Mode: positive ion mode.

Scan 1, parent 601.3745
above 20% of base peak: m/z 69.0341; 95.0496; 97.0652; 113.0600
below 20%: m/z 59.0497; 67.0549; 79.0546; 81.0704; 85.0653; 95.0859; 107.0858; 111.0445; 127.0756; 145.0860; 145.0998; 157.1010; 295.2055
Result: Low-mass fragments fit 145.0860 C7H13O3+, 127.0756 C7H11O2+, 113.0600 C6H9O2+, 97.0652 C6H9O+, 95.0496 C6H7O+, 79.0546 C6H7+, 69.0341 C4H5O+, 67.0549 C5H7+. Eluted at 5.9 min.

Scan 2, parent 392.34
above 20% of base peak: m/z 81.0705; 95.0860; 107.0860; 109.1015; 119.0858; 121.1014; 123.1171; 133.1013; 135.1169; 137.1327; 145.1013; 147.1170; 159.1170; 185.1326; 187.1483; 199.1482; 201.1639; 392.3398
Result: Low-mass fragments fit 159.1170 C12H15+, 147.1170 C11H15+, 145.1013 C11H13+, 137.1327 C10H17+, 123.1171 C9H15+, 119.0858 C9H11+, 109.1015 C8H13+, 107.0860 C8H11+, 95.0860 C7H11+, 81.0705 C6H9+. Eluted at 5.9 min.

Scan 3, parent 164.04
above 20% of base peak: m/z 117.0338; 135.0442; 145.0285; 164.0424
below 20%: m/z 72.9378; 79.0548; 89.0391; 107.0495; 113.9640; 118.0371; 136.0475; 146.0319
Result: Low-mass fragments fit 89.0391 C7H5+. Eluted at 5.9 min.

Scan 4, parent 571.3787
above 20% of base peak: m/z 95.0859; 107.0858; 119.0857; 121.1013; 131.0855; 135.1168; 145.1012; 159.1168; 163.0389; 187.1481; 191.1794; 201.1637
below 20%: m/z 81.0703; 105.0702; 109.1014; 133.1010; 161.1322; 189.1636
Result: Low-mass fragments fit 161.1322 C12H17+, 159.1168 C12H15+, 145.1012 C11H13+, 131.0855 C10H11+, 119.0857 C9H11+, 109.1014 C8H13+, 107.0858 C8H11+, 105.0702 C8H9+, 95.0859 C7H11+, 81.0703 C6H9+. Eluted at 5.9 min.

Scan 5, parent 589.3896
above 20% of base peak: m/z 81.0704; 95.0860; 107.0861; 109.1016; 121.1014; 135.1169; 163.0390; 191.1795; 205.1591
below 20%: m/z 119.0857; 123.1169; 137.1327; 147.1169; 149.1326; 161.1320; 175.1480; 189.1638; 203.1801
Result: Low-mass fragments fit 149.1326 C11H17+, 147.1169 C11H15+, 137.1327 C10H17+, 123.1169 C9H15+, 119.0857 C9H11+, 109.1016 C8H13+, 107.0861 C8H11+, 95.0860 C7H11+, 81.0704 C6H9+. Eluted at 5.9 min.

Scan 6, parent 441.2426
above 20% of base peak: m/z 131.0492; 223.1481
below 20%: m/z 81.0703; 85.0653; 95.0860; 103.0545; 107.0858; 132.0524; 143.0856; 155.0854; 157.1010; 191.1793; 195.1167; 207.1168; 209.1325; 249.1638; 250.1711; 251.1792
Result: Low-mass fragments fit 157.1010 C12H13+, 155.0854 C12H11+, 103.0545 C8H7+, 85.0653 C5H9O+, 81.0703 C6H9+. Eluted at 6.0 min.

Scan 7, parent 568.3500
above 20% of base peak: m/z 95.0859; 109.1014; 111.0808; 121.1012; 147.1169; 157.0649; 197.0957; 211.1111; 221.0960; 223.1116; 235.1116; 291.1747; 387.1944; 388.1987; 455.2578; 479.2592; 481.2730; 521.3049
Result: Low-mass fragments fit 147.1169 C11H15+, 111.0808 C7H11O+, 109.1014 C8H13+, 95.0859 C7H11+. Eluted at 6.0 min.

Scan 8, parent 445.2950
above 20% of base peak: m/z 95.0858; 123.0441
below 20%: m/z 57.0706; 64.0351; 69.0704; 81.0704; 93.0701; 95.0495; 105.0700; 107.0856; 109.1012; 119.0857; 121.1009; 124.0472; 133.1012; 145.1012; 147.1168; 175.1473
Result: Low-mass fragments fit 147.1168 C11H15+, 123.0441 C7H7O2+, 107.0856 C8H11+, 95.0858 C7H11+, 95.0495 C6H7O+. Eluted at 6.0 min.

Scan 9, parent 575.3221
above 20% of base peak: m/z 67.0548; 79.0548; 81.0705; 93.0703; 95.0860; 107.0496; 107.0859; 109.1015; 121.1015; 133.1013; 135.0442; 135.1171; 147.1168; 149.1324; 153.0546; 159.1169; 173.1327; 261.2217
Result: Low-mass fragments fit 173.1327 C13H17+, 159.1169 C12H15+, 153.0546 C8H9O3+, 149.1324 C11H17+, 147.1168 C11H15+, 109.1015 C8H13+, 107.0859 C8H11+, 107.0496 C7H7O+, 95.0860 C7H11+, 93.0703 C7H9+, 81.0705 C6H9+, 79.0548 C6H7+, 67.0548 C5H7+. Eluted at 6.2 min.

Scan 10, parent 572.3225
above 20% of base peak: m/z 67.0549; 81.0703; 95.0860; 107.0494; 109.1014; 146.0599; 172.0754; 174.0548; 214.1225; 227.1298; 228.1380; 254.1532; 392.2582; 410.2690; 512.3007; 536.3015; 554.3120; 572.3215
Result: Low-mass fragments fit 109.1014 C8H13+, 107.0494 C7H7O+, 95.0860 C7H11+, 81.0703 C6H9+, 67.0549 C5H7+. Eluted at 6.3 min.

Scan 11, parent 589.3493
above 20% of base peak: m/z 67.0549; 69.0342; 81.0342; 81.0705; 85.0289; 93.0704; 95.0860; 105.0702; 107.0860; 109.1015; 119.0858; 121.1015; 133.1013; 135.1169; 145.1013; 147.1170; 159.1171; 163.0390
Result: Low-mass fragments fit 159.1171 C12H15+, 147.1170 C11H15+, 145.1013 C11H13+, 119.0858 C9H11+, 109.1015 C8H13+, 107.0860 C8H11+, 105.0702 C8H9+, 95.0860 C7H11+, 93.0704 C7H9+, 85.0289 C4H5O2+, 81.0705 C6H9+, 81.0342 C5H5O+, 69.0342 C4H5O+, 67.0549 C5H7+. Eluted at 6.3 min.

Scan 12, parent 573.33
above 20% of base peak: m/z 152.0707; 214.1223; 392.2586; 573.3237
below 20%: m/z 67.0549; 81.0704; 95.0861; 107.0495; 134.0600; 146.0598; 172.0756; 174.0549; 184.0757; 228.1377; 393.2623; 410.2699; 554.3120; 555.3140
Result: Low-mass fragments fit 152.0707 C8H10NO2+, 107.0495 C7H7O+, 95.0861 C7H11+, 81.0704 C6H9+, 67.0549 C5H7+. Eluted at 6.3 min.

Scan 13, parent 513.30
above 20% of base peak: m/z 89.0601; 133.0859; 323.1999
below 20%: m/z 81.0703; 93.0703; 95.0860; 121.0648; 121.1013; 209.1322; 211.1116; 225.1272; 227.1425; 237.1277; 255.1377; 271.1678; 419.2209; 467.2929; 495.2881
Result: Low-mass fragments fit 121.0648 C8H9O+, 95.0860 C7H11+, 93.0703 C7H9+, 89.0601 C4H9O2+, 81.0703 C6H9+. Eluted at 6.6 min.

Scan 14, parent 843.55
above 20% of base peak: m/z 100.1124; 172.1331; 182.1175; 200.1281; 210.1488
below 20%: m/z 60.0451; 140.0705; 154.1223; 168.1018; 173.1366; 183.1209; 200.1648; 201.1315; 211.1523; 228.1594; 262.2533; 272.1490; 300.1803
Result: Low-mass fragments fit 140.0705 C7H10NO2+, 100.1124 C6H14N+, 60.0451 C2H6NO+. Eluted at 6.6 min.

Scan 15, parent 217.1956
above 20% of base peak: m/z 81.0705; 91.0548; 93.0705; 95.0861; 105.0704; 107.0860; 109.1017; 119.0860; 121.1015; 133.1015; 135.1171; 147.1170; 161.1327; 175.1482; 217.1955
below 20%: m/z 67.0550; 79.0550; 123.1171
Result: Low-mass fragments fit 161.1327 C12H17+, 147.1170 C11H15+, 123.1171 C9H15+, 119.0860 C9H11+, 109.1017 C8H13+, 107.0860 C8H11+, 105.0704 C8H9+, 95.0861 C7H11+, 93.0705 C7H9+, 91.0548 C7H7+, 81.0705 C6H9+. Eluted at 6.7 min.

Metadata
Organism or sample type: Euphorbiaceae
Instrument: Q-Exactive Plus
Preparation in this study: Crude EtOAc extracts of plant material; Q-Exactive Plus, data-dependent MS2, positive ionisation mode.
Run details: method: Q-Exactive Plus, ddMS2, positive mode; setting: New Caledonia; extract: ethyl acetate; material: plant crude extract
Project: New Caledonian Euphorbiaceae part1
Keywords: euphorbiaceae, new-caledonia
